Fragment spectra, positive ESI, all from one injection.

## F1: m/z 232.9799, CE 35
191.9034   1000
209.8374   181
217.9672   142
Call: Reads as inorganic or metal-containing ion. Eluted at 28.6 min.

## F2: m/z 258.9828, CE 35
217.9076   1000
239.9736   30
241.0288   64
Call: Best ion formula, uncertain: C7H8BrN4O2+. Some main peaks are unassigned, so the spectrum may be mixed. Eluted at 28.2 min.

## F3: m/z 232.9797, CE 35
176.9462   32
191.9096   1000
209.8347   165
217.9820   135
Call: Reads as inorganic or metal-containing ion. Eluted at 28.2 min.

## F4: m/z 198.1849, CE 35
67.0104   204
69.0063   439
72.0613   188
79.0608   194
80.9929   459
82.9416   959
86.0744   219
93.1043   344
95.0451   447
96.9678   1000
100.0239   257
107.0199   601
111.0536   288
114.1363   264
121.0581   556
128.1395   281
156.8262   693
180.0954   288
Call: Best ion formula, uncertain: C12H24NO+. Some main peaks are unassigned, so the spectrum may be mixed. Eluted at 27.8 min.

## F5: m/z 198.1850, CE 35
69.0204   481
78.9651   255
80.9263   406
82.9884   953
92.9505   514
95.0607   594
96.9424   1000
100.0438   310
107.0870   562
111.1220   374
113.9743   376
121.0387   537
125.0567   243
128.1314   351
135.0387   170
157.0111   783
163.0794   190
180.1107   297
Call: Best ion formula, uncertain: C12H24NO+. Some main peaks are unassigned, so the spectrum may be mixed. Eluted at 28.7 min.

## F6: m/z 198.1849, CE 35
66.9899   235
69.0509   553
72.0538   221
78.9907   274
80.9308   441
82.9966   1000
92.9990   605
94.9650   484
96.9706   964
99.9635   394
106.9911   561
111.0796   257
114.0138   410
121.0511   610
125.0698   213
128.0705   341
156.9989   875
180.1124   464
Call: Best ion formula, uncertain: C12H24NO+. A better scan would help confirm this. Some main peaks are unassigned, so the spectrum may be mixed. Eluted at 28.3 min.

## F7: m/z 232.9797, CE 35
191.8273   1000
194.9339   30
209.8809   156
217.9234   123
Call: Reads as inorganic or metal-containing ion. A better scan would help confirm this. Eluted at 29.1 min.

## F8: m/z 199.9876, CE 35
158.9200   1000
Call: Reads as inorganic or metal-containing ion. Eluted at 27.5 min.

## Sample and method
Acquired on: LTQ-FT (Thermo Fisher Scientific)
This injection: blank injection
Study: LC-MS analysis of parsley
